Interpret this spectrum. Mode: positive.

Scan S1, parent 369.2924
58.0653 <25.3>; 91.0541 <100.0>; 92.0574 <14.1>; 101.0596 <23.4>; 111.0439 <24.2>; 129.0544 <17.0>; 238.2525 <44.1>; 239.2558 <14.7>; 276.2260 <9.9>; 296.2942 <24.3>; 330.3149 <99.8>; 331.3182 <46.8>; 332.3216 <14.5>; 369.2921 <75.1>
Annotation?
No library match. Formula: undetermined. By mass alone: 129.0544 C6H9O3+, 111.0439 C6H7O2+, 101.0596 C5H9O2+, 91.0541 C7H7+, 58.0653 C3H8N+. Often a marker: 91.0541 (benzyl or tropylium); isomers are possible. Observed at 6.6 min.

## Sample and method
Source given for the study: built environment
Acquired on: Q Exactive
Extract: 50% ethanol
Material: metal surface swab
Setting: research building
Surface location: door_handle_lab
Method: C18 positive ESI Q Exactive Plus
Project: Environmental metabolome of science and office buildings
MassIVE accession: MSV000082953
